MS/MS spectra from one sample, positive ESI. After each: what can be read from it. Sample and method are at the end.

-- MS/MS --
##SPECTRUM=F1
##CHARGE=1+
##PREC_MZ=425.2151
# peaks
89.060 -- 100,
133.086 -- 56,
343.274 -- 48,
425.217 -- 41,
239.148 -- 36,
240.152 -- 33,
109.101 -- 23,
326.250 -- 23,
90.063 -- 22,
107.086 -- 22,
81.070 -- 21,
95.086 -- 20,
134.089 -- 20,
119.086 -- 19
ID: Tentative composition C20H34NaO8+. A better scan would help confirm this. Estimated probability 0.80. RT 650 s.
Peak assignments: m/z 425.217 C20H34NaO8+ (precursor); m/z 239.148 C10H23O6+; m/z 133.086 C6H13O3+; m/z 119.086 C9H11+; m/z 109.101 C8H13+; m/z 107.086 C8H11+; m/z 95.086 C7H11+; m/z 89.060 C4H9O2+; m/z 81.070 C6H9+

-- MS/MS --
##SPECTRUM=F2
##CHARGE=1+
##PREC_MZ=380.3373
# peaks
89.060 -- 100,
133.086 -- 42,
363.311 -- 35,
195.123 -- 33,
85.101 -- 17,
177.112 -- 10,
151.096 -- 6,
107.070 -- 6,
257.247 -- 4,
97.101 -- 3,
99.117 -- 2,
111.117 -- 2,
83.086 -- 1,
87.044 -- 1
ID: [M+NH4]+ of C20H42O5; probably 3,6,9,12-Tetraoxatetracosan-1-ol, CCCCCCCCCCCCOCCOCCOCCOCCO or a near isomer. Estimated probability 0.83. RT 656 s.
Peak assignments: m/z 363.311 C20H43O5+; m/z 195.123 C8H19O5+; m/z 151.096 C6H15O4+; m/z 107.070 C4H11O3+; m/z 85.101 C6H13+
Ranked candidates for C20H42O5 [M+NH4]+: 3,6,9,12-Tetraoxatetracosan-1-ol, CCCCCCCCCCCCOCCOCCOCCOCCO (0.83); 2-[2-[2-[2-(3-methylundecoxy)ethoxy]ethoxy]ethoxy]ethanol, CCCCCCCCC(C)CCOCCOCCOCCOCCO (0.06); other (0.11)

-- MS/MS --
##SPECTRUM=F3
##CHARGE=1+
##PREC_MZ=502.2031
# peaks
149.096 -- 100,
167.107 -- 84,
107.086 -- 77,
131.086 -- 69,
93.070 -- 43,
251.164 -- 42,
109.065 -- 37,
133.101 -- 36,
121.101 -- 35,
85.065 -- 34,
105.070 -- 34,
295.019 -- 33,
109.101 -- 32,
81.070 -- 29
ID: Low-mass fragments fit 167.107 C10H15O2+, 149.096 C10H13O+, 133.101 C10H13+, 131.086 C10H11+, 121.101 C9H13+, 109.101 C8H13+, 109.065 C7H9O+, 107.086 C8H11+, 105.070 C8H9+, 93.070 C7H9+, 85.065 C5H9O+, 81.070 C6H9+. Formula candidates: C33H28NO4+ (92% of fragment height). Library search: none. RT 662 s.

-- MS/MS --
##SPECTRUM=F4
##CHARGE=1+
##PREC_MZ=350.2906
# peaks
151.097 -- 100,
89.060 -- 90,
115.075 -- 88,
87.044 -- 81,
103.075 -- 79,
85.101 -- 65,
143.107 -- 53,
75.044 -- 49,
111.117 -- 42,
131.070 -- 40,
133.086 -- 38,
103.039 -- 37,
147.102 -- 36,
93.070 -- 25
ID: Tentative composition C18H40NO5+. Estimated probability 0.54. RT 653 s.
Peak assignments: m/z 151.097 C6H15O4+; m/z 147.102 C7H15O3+; m/z 143.107 C8H15O2+; m/z 131.070 C6H11O3+; m/z 115.075 C6H11O2+; m/z 111.117 C8H15+; m/z 103.075 C5H11O2+; m/z 103.039 C4H7O3+; m/z 93.070 C7H9+; m/z 87.044 C4H7O2+; m/z 85.101 C6H13+; m/z 75.044 C3H7O2+

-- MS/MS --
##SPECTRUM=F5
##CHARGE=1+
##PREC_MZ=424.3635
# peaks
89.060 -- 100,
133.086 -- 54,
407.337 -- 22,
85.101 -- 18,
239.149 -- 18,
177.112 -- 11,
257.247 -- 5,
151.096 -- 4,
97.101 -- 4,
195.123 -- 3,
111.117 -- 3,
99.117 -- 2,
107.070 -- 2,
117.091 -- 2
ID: [M+NH4]+ of C22H46O6; probably Laureth-5, CCCCCCCCCCCCOCCOCCOCCOCCOCCO or a near isomer. Likely class: Organooxygen compounds. Estimated probability 0.82. RT 655 s.
Peak assignments: m/z 407.337 C22H47O6+; m/z 239.149 C10H23O6+; m/z 151.096 C6H15O4+; m/z 85.101 C6H13+
Ranked candidates for C22H46O6 [M+NH4]+: Laureth-5, CCCCCCCCCCCCOCCOCCOCCOCCOCCO (0.82); other (0.18)

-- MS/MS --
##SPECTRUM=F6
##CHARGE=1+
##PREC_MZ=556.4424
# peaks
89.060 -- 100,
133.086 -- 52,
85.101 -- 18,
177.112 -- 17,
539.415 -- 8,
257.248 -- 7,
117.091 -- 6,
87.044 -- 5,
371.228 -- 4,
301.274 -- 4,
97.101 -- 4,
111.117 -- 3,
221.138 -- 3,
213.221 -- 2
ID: Tentatively Octaethylene glycol monododecyl ether, CCCCCCCCCCCCOCCOCCOCCOCCOCCOCCOCCOCCO or a related isomer (C28H58O9, [M+NH4]+). Likely class: Organooxygen compounds. Estimated probability 0.58. RT 652 s.
Peak assignments: m/z 539.415 C28H59O9+; m/z 371.228 C16H35O9+; m/z 301.274 C18H37O3+; m/z 257.248 C16H33O2+; m/z 177.112 C8H17O4+; m/z 133.086 C6H13O3+; m/z 117.091 C6H13O2+; m/z 89.060 C4H9O2+; m/z 87.044 C4H7O2+; m/z 85.101 C6H13+
Ranked candidates for C28H58O9 [M+NH4]+: Octaethylene glycol monododecyl ether, CCCCCCCCCCCCOCCOCCOCCOCCOCCOCCOCCOCCO (0.58); other (0.42)

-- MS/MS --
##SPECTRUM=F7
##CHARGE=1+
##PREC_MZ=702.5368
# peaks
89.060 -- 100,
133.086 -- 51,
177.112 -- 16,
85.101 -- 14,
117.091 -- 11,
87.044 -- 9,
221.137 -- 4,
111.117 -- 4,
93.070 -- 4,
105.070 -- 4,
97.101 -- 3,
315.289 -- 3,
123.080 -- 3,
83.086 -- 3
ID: Likely formula C35H72O12 ([M+NH4]+, ion C35H76NO12+). Estimated probability 0.79. RT 664 s.
Peak assignments: m/z 177.112 C8H17O4+; m/z 133.086 C6H13O3+; m/z 117.091 C6H13O2+; m/z 111.117 C8H15+; m/z 89.060 C4H9O2+; m/z 87.044 C4H7O2+; m/z 85.101 C6H13+
Ranked candidates for C35H72O12 [M+NH4]+: CCCCCCCCCCCCCOCCOCCOCCOCCOCCOCCOCCOCCOCCOCCOCCO (0.47); CC(C)CCCCCCCCCCOCCOCCOCCOCCOCCOCCOCCOCCOCCOCCOCCO (0.04); other (0.49)

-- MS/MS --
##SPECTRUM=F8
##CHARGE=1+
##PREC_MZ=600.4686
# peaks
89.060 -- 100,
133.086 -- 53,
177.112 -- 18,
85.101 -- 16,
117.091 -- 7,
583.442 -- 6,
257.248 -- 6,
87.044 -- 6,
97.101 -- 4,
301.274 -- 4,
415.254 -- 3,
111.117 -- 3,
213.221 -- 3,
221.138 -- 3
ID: Tentatively CCCCCCCCCCOCC(C)OCC(C)OCCOCCOCCOCCOCCOCCOCCO or a related isomer (C30H62O10, [M+NH4]+). Likely class: Organooxygen compounds. Estimated probability 0.50. RT 652 s.
Peak assignments: m/z 583.442 C30H63O10+; m/z 257.248 C16H33O2+; m/z 177.112 C8H17O4+; m/z 133.086 C6H13O3+; m/z 117.091 C6H13O2+; m/z 97.101 C7H13+; m/z 89.060 C4H9O2+; m/z 87.044 C4H7O2+; m/z 85.101 C6H13+
Ranked candidates for C30H62O10 [M+NH4]+: CCCCCCCCCCOCC(C)OCC(C)OCCOCCOCCOCCOCCOCCOCCO (0.50); Polidocanol, CCCCCCCCCCCCOCCOCCOCCOCCOCCOCCOCCOCCOCCO (0.03); other (0.47)

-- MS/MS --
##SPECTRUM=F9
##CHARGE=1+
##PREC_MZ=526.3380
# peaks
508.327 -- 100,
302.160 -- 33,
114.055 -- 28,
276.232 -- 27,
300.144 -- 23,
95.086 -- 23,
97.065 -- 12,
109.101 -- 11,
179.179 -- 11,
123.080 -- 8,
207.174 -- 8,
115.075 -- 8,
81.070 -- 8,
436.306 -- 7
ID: Tentatively Tumonoic Acid B, CCCCCCCC=C(C)C(O)C(C)C(=O)N1CCCC1C(=O)OC(C(=O)OC(C)C(=O)O)C(C)CC or a related isomer (C28H47NO8, [M+H]+). Likely class: Peptidomimetics. Estimated probability 0.52. RT 644 s.
Peak assignments: m/z 508.327 C28H46NO7+; m/z 436.306 C25H42NO5+; m/z 302.160 C14H24NO6+; m/z 300.144 C14H22NO6+; m/z 276.232 C18H30NO+; m/z 207.174 C14H23O+; m/z 179.179 C13H23+; m/z 123.080 C8H11O+; m/z 115.075 C6H11O2+; m/z 114.055 C5H8NO2+; m/z 109.101 C8H13+; m/z 97.065 C6H9O+; m/z 95.086 C7H11+; m/z 81.070 C6H9+
Ranked candidates for C28H47NO8 [M+H]+: Tumonoic Acid B, CCCCCCCC=C(C)C(O)C(C)C(=O)N1CCCC1C(=O)OC(C(=O)OC(C)C(=O)O)C(C)CC (0.29); other (0.71)

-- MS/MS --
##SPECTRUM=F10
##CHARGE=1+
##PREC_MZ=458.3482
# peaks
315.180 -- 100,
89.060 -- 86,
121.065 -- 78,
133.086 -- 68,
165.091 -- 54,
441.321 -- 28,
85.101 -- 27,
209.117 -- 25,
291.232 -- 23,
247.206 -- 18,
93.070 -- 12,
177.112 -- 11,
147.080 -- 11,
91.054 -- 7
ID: Tentatively CCCCCCCCCc1ccc(OCCOCCOCCOCCOCCO)cc1 or a related isomer (C25H44O6, [M+NH4]+). Likely class: Benzene and substituted derivatives. Estimated probability 0.51. RT 644 s.
Peak assignments: m/z 441.321 C25H45O6+; m/z 315.180 C16H27O6+; m/z 247.206 C17H27O+; m/z 209.117 C12H17O3+; m/z 165.091 C10H13O2+; m/z 147.080 C10H11O+; m/z 121.065 C8H9O+; m/z 93.070 C7H9+; m/z 91.054 C7H7+; m/z 85.101 C6H13+
Ranked candidates for C25H44O6 [M+NH4]+: CCCCCCC(C)(C)c1ccc(OCCOCCOCCOCCOCCO)cc1 (0.28); CCCCCCCCCc1ccc(OCCOCCOCCOCCOCCO)cc1 (0.14); other (0.58)

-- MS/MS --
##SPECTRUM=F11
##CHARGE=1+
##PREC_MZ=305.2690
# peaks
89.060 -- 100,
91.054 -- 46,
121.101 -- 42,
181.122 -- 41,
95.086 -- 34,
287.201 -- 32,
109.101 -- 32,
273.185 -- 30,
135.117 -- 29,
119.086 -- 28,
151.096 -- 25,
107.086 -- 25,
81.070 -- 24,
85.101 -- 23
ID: Tentatively 2-[2-(2-undecoxyethoxy)ethoxy]ethanol, CCCCCCCCCCCOCCOCCOCCO or a related isomer (C17H36O4, [M+H]+). Likely class: Organooxygen compounds. Estimated probability 0.54. RT 641 s.
Peak assignments: m/z 151.096 C6H15O4+; m/z 135.117 C10H15+; m/z 121.101 C9H13+; m/z 119.086 C9H11+; m/z 109.101 C8H13+; m/z 107.086 C8H11+; m/z 95.086 C7H11+; m/z 91.054 C7H7+; m/z 85.101 C6H13+; m/z 81.070 C6H9+
Ranked candidates for C17H36O4 [M+H]+: 2-[2-(2-undecoxyethoxy)ethoxy]ethanol, CCCCCCCCCCCOCCOCCOCCO (0.54); other (0.46)

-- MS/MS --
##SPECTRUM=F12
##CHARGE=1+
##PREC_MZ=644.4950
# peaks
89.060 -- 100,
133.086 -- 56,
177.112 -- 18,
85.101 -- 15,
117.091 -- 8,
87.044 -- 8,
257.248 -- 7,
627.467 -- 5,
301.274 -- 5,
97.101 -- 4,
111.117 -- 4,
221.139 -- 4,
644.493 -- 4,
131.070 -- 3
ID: Tentatively CCCCCCCCCCCCOCCOCCOCCOCCOCCOCCOCCOCCOCCOCCO or a related isomer (C32H66O11, [M+NH4]+). Likely class: Organooxygen compounds. Estimated probability 0.67. RT 651 s.
Peak assignments: m/z 644.493 C32H70NO11+ (precursor); m/z 627.467 C32H67O11+; m/z 301.274 C18H37O3+; m/z 257.248 C16H33O2+; m/z 177.112 C8H17O4+; m/z 133.086 C6H13O3+; m/z 117.091 C6H13O2+; m/z 97.101 C7H13+; m/z 89.060 C4H9O2+; m/z 87.044 C4H7O2+; m/z 85.101 C6H13+
Ranked candidates for C32H66O11 [M+NH4]+: CCCCCCCCCCCCOCCOCCOCCOCCOCCOCCOCCOCCOCCOCCO (0.67); CC(C)CC(C)CC(CC(C)C)OCCOCCOCCOCCOCCOCCOCCOCCOCCOCCO (0.03); other (0.30)

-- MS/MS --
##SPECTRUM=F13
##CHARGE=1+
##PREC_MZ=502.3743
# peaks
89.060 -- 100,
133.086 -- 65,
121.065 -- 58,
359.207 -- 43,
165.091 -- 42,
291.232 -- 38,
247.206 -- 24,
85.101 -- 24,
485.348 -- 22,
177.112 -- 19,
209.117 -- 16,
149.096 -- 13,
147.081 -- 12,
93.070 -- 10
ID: Tentatively CCCCCCCCCc1ccc(OCCOCCOCCOCCOCCOCCO)cc1 or a related isomer (C27H48O7, [M+NH4]+). Estimated probability 0.51. RT 643 s.
Peak assignments: m/z 485.348 C27H49O7+; m/z 359.207 C18H31O7+; m/z 247.206 C17H27O+; m/z 209.117 C12H17O3+; m/z 165.091 C10H13O2+; m/z 149.096 C10H13O+; m/z 147.081 C10H11O+; m/z 121.065 C8H9O+; m/z 93.070 C7H9+; m/z 85.101 C6H13+
Ranked candidates for C27H48O7 [M+NH4]+: CCCCCCC(C)(C)c1ccc(OCCOCCOCCOCCOCCOCCO)cc1 (0.21); CCCCCCCCCc1ccc(OCCOCCOCCOCCOCCOCCO)cc1 (0.14); other (0.65)

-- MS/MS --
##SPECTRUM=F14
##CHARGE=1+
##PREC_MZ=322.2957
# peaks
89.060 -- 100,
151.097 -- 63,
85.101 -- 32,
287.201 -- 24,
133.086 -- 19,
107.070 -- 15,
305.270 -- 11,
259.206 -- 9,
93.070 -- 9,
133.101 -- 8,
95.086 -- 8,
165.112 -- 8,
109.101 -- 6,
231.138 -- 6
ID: Tentatively 2-[2-(2-undecoxyethoxy)ethoxy]ethanol, CCCCCCCCCCCOCCOCCOCCO or a related isomer (C17H36O4, [M+NH4]+). Likely class: Organooxygen compounds. Estimated probability 0.64. RT 640 s.
Peak assignments: m/z 165.112 C7H17O4+; m/z 151.097 C6H15O4+; m/z 133.101 C10H13+; m/z 109.101 C8H13+; m/z 107.070 C4H11O3+; m/z 95.086 C7H11+; m/z 93.070 C7H9+; m/z 85.101 C6H13+
Ranked candidates for C17H36O4 [M+NH4]+: 2-[2-(2-undecoxyethoxy)ethoxy]ethanol, CCCCCCCCCCCOCCOCCOCCO (0.64); 2-[2-[2-(9-methyldecoxy)ethoxy]ethoxy]ethanol, CC(C)CCCCCCCCOCCOCCOCCO (0.07); other (0.29)

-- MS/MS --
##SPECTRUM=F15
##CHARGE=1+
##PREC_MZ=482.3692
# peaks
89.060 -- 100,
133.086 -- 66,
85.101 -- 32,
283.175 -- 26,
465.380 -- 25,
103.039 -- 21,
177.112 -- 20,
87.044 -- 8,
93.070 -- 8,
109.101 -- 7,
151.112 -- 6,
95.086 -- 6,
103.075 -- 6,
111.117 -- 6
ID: Likely formula C24H48O8 ([M+NH4]+, ion C24H52NO8+). Estimated probability 0.80. RT 652 s.
Peak assignments: m/z 283.175 C12H27O7+; m/z 177.112 C8H17O4+; m/z 151.112 C10H15O+; m/z 133.086 C6H13O3+; m/z 111.117 C8H15+; m/z 109.101 C8H13+; m/z 103.075 C5H11O2+; m/z 103.039 C4H7O3+; m/z 95.086 C7H11+; m/z 93.070 C7H9+; m/z 89.060 C4H9O2+; m/z 87.044 C4H7O2+; m/z 85.101 C6H13+
Ranked candidates for C24H48O8 [M+NH4]+: 3,6,9,12,15,18-Hexaoxatriacontanoic acid, CCCCCCCCCCCCOCCOCCOCCOCCOCCOCC(=O)O (0.24); other (0.76)

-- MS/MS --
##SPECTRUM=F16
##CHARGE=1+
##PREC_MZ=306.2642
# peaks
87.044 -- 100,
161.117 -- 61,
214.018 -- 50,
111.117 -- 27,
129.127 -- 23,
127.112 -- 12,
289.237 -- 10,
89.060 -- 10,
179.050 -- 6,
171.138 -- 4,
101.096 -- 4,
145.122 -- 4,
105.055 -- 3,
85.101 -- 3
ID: Likely formula C16H32O4 ([M+NH4]+, ion C16H36NO4+). Estimated probability 0.86. RT 646 s.
Peak assignments: m/z 289.237 C16H33O4+; m/z 161.117 C8H17O3+; m/z 129.127 C8H17O+; m/z 127.112 C8H15O+; m/z 111.117 C8H15+; m/z 87.044 C4H7O2+

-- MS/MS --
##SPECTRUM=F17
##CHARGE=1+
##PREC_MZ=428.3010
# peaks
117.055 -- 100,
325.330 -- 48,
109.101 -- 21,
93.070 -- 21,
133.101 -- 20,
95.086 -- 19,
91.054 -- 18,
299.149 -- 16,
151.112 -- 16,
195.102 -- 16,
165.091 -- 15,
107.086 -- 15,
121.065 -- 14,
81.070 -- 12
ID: Tentative composition C23H42NO6+. RT 649 s.
Peak assignments: m/z 299.149 C15H23O6+; m/z 195.102 C11H15O3+; m/z 165.091 C10H13O2+; m/z 151.112 C10H15O+; m/z 133.101 C10H13+; m/z 121.065 C8H9O+; m/z 117.055 C5H9O3+; m/z 109.101 C8H13+; m/z 107.086 C8H11+; m/z 95.086 C7H11+; m/z 93.070 C7H9+; m/z 91.054 C7H7+; m/z 81.070 C6H9+

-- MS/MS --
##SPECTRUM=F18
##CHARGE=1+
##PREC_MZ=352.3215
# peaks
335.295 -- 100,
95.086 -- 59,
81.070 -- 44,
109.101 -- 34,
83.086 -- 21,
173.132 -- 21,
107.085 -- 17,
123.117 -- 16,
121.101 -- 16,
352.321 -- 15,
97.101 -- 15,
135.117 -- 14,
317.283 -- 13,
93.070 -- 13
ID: A weak lead: FA 22:3, C22H38O2, [M+NH4]+. Estimated probability 0.54. RT 665 s.
Peak assignments: m/z 352.321 C22H42NO2+ (precursor); m/z 335.295 C22H39O2+; m/z 173.132 C13H17+; m/z 135.117 C10H15+; m/z 123.117 C9H15+; m/z 121.101 C9H13+; m/z 109.101 C8H13+; m/z 107.085 C8H11+; m/z 97.101 C7H13+; m/z 95.086 C7H11+; m/z 93.070 C7H9+; m/z 83.086 C6H11+; m/z 81.070 C6H9+

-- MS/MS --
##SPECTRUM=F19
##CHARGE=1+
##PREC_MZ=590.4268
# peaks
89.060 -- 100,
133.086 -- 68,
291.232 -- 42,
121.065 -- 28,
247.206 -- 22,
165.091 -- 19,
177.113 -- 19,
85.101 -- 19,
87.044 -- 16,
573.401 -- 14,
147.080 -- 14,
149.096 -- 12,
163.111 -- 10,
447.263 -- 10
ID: Tentatively CCCCCCCCCc1ccc(OCCOCCOCCOCCOCCOCCOCCOCCO)cc1 or a related isomer (C31H56O9, [M+NH4]+). Likely class: Phenol ethers. Estimated probability 0.52. RT 642 s.
Peak assignments: m/z 573.401 C31H57O9+; m/z 291.232 C19H31O2+; m/z 247.206 C17H27O+; m/z 165.091 C10H13O2+; m/z 163.111 C11H15O+; m/z 149.096 C10H13O+; m/z 147.080 C10H11O+; m/z 121.065 C8H9O+; m/z 87.044 C4H7O2+; m/z 85.101 C6H13+
Ranked candidates for C31H56O9 [M+NH4]+: CCCCCCCCCc1ccc(OCCOCCOCCOCCOCCOCCOCCOCCO)cc1 (0.30); CCCCCCC(C)(C)c1ccc(OCCOCCOCCOCCOCCOCCOCCOCCO)cc1 (0.20); other (0.50)

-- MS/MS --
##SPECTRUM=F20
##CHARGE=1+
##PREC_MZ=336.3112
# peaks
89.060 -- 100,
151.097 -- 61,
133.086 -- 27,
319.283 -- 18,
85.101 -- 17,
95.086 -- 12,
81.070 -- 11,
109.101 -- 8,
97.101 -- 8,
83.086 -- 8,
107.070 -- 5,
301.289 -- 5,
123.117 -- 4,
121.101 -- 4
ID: [M+NH4]+ of C18H38O4; probably Triethylene Glycol Monododecyl Ether, CCCCCCCCCCCCOCCOCCOCCO or a near isomer. Likely class: Organooxygen compounds. Estimated probability 0.70. RT 657 s.
Peak assignments: m/z 151.097 C6H15O4+; m/z 123.117 C9H15+; m/z 121.101 C9H13+; m/z 109.101 C8H13+; m/z 107.070 C4H11O3+; m/z 97.101 C7H13+; m/z 95.086 C7H11+; m/z 85.101 C6H13+; m/z 83.086 C6H11+; m/z 81.070 C6H9+
Ranked candidates for C18H38O4 [M+NH4]+: Triethylene Glycol Monododecyl Ether, CCCCCCCCCCCCOCCOCCOCCO (0.70); 2-[2-[2-(10-methylundecoxy)ethoxy]ethoxy]ethanol, CC(C)CCCCCCCCCOCCOCCOCCO (0.06); 2-[2-[2-(3-methylundecoxy)ethoxy]ethoxy]ethanol, CCCCCCCCC(C)CCOCCOCCOCCO (0.05); 2-[2-[2-(9-methylundecoxy)ethoxy]ethoxy]ethanol, CCC(C)CCCCCCCCOCCOCCOCCO (0.04); 2-[2-[2-(5-methylundecoxy)ethoxy]ethoxy]ethanol, CCCCCCC(C)CCCCOCCOCCOCCO (0.03); other (0.12)

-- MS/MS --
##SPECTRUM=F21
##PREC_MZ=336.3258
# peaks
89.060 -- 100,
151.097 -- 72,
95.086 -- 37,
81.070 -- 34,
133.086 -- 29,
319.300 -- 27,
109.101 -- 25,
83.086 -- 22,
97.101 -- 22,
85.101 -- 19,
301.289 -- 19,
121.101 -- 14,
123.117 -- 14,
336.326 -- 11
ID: Tentative composition C22H42NO+. Estimated probability 0.87. RT 658 s.
Peak assignments: m/z 336.326 C22H42NO+ (precursor); m/z 319.300 C22H39O+; m/z 301.289 C22H37+; m/z 123.117 C9H15+; m/z 121.101 C9H13+; m/z 109.101 C8H13+; m/z 97.101 C7H13+; m/z 95.086 C7H11+; m/z 85.101 C6H13+; m/z 83.086 C6H11+; m/z 81.070 C6H9+

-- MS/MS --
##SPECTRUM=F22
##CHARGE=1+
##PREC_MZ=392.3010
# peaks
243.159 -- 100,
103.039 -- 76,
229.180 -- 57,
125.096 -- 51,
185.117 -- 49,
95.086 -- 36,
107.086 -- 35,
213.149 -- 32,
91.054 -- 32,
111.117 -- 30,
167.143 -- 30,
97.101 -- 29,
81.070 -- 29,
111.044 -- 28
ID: Likely formula C20H38O6 ([M+NH4]+, ion C20H42NO6+). Likely class: Fatty Acyls. A better scan would help confirm this. Estimated probability 0.90. RT 649 s.
Peak assignments: m/z 229.180 C13H25O3+; m/z 213.149 C12H21O3+; m/z 185.117 C10H17O3+; m/z 167.143 C11H19O+; m/z 125.096 C8H13O+; m/z 111.117 C8H15+; m/z 111.044 C6H7O2+; m/z 107.086 C8H11+; m/z 103.039 C4H7O3+; m/z 97.101 C7H13+; m/z 95.086 C7H11+; m/z 91.054 C7H7+; m/z 81.070 C6H9+

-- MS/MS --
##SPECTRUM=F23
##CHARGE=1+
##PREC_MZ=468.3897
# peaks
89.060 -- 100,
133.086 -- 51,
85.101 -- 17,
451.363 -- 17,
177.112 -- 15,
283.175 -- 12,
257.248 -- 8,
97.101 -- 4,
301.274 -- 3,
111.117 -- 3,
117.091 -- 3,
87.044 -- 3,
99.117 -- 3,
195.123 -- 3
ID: Likely formula C24H50O7 ([M+NH4]+, ion C24H54NO7+). Likely class: Organooxygen compounds. Estimated probability 0.82. RT 654 s.
Peak assignments: m/z 451.363 C24H51O7+; m/z 283.175 C12H27O7+; m/z 257.248 C16H33O2+; m/z 97.101 C7H13+; m/z 85.101 C6H13+
Ranked candidates for C24H50O7 [M+NH4]+: Hexaethylene glycol monododecyl ether, CCCCCCCCCCCCOCCOCCOCCOCCOCCOCCO (0.33); CCCCCCCCCCC(C)OCCOCCOCCOCCOCCOCCO (in silico) (0.05); other (0.62)

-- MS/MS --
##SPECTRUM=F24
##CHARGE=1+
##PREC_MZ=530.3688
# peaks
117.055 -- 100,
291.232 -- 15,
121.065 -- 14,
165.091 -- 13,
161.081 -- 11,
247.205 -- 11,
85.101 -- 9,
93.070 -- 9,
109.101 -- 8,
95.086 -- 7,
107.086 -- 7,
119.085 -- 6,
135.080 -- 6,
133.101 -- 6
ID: Tentatively CCCCCCCCCc1ccc(OCCOCCOCCOCCOCCOCC(=O)OC)cc1 or a related isomer (C28H48O8, [M+NH4]+). Estimated probability 0.51. RT 658 s.
Peak assignments: m/z 291.232 C19H31O2+; m/z 247.205 C17H27O+; m/z 165.091 C10H13O2+; m/z 161.081 C7H13O4+; m/z 135.080 C9H11O+; m/z 133.101 C10H13+; m/z 121.065 C8H9O+; m/z 119.085 C9H11+; m/z 117.055 C5H9O3+; m/z 109.101 C8H13+; m/z 107.086 C8H11+; m/z 95.086 C7H11+; m/z 93.070 C7H9+; m/z 85.101 C6H13+
Ranked candidates for C28H48O8 [M+NH4]+: CCCCCCCCCc1ccc(OCCOCCOCCOCCOCCOCC(=O)OC)cc1 (0.27); CCCCCCC(C)(C)c1ccc(OCCOCCOCCOCCOCCOCC(=O)OC)cc1 (in silico) (0.09); other (0.64)

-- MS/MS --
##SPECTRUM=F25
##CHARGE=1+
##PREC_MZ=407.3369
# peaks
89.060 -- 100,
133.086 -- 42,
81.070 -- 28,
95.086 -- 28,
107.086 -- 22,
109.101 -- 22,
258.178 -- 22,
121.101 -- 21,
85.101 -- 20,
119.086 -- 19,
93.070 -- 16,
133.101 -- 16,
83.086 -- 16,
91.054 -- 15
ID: Tentatively Laureth-5, CCCCCCCCCCCCOCCOCCOCCOCCOCCO or a related isomer (C22H46O6, [M+H]+). Estimated probability 0.52. RT 657 s.
Peak assignments: m/z 133.101 C10H13+; m/z 121.101 C9H13+; m/z 119.086 C9H11+; m/z 109.101 C8H13+; m/z 107.086 C8H11+; m/z 95.086 C7H11+; m/z 93.070 C7H9+; m/z 91.054 C7H7+; m/z 85.101 C6H13+; m/z 83.086 C6H11+; m/z 81.070 C6H9+
Ranked candidates for C22H46O6 [M+H]+: Laureth-5, CCCCCCCCCCCCOCCOCCOCCOCCOCCO (0.28); other (0.72)

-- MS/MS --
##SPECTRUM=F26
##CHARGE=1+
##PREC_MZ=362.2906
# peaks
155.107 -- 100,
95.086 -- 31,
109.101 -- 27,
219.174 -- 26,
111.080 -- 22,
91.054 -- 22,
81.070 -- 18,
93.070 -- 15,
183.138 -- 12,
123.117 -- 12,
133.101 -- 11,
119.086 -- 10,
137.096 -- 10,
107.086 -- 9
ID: Likely formula C19H36O5 ([M+NH4]+, ion C19H40NO5+). Estimated probability 0.71. RT 647 s.
Peak assignments: m/z 183.138 C11H19O2+; m/z 155.107 C9H15O2+; m/z 137.096 C9H13O+; m/z 133.101 C10H13+; m/z 123.117 C9H15+; m/z 119.086 C9H11+; m/z 111.080 C7H11O+; m/z 109.101 C8H13+; m/z 107.086 C8H11+; m/z 95.086 C7H11+; m/z 93.070 C7H9+; m/z 91.054 C7H7+; m/z 81.070 C6H9+

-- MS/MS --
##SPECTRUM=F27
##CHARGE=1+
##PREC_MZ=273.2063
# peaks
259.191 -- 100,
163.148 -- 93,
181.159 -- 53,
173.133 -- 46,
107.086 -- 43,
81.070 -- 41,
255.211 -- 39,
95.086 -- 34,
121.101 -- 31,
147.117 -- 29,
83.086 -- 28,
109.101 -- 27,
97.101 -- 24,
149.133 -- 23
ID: Likely formula C15H28O4 ([M+H]+, ion C15H29O4+). Likely class: Fatty Acyls. Estimated probability 0.97. RT 642 s.
Peak assignments: m/z 259.191 C14H27O4+; m/z 181.159 C12H21O+; m/z 173.133 C13H17+; m/z 163.148 C12H19+; m/z 149.133 C11H17+; m/z 147.117 C11H15+; m/z 121.101 C9H13+; m/z 109.101 C8H13+; m/z 107.086 C8H11+; m/z 97.101 C7H13+; m/z 95.086 C7H11+; m/z 83.086 C6H11+; m/z 81.070 C6H9+
Ranked candidates for C15H28O4 [M+H]+: Dimethyl brassylate, COC(=O)CCCCCCCCCCCC(=O)OC (0.15); other (0.85)

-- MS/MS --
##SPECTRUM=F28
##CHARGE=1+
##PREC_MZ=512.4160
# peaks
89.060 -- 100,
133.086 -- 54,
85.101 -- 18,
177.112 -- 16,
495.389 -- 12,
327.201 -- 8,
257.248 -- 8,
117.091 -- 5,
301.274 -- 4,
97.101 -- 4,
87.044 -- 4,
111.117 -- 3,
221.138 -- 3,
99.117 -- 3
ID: Tentatively Dodecylheptaglycol, CCCCCCCCCCCCOCCOCCOCCOCCOCCOCCOCCO or a related isomer (C26H54O8, [M+NH4]+). Estimated probability 0.56. RT 653 s.
Peak assignments: m/z 495.389 C26H55O8+; m/z 327.201 C14H31O8+; m/z 257.248 C16H33O2+; m/z 177.112 C8H17O4+; m/z 133.086 C6H13O3+; m/z 117.091 C6H13O2+; m/z 89.060 C4H9O2+; m/z 85.101 C6H13+
Ranked candidates for C26H54O8 [M+NH4]+: Dodecylheptaglycol, CCCCCCCCCCCCOCCOCCOCCOCCOCCOCCOCCO (0.56); other (0.44)

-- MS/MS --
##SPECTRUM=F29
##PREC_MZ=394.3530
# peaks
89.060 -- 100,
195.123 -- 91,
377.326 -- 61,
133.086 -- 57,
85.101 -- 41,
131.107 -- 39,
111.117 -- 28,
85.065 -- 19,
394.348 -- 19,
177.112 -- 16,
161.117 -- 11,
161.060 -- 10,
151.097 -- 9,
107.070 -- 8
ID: Likely formula C21H44O5 ([M+NH4]+, ion C21H48NO5+). Likely class: Organooxygen compounds. A better scan would help confirm this. Estimated probability 0.91. RT 654 s.
Peak assignments: m/z 377.326 C21H45O5+; m/z 195.123 C8H19O5+; m/z 161.117 C8H17O3+; m/z 151.097 C6H15O4+; m/z 131.107 C7H15O2+; m/z 111.117 C8H15+; m/z 107.070 C4H11O3+; m/z 85.101 C6H13+; m/z 85.065 C5H9O+
Ranked candidates for C21H44O5 [M+NH4]+: 2-[2-[2-(2-tridecoxyethoxy)ethoxy]ethoxy]ethanol, CCCCCCCCCCCCCOCCOCCOCCOCCO (0.12); 2-[2-[2-(2-tridecan-7-yloxyethoxy)ethoxy]ethoxy]ethanol, CCCCCCC(CCCCCC)OCCOCCOCCOCCO (0.06); CCCCCCCCCCCC(C)OCCOCCOCCOCCO (in silico) (0.04); other (0.78)

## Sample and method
Source given for the study: environmental samples
Instrument: Q Exactive
Preparation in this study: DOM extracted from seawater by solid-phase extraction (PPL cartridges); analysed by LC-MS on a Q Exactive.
This injection: extract: solid-phase extraction (PPL); material: coral reef seawater dissolved organic matter; method: Q Exactive LC-MS; setting: coral reef
Project: DOM - Curacao Coral Reef
Accession: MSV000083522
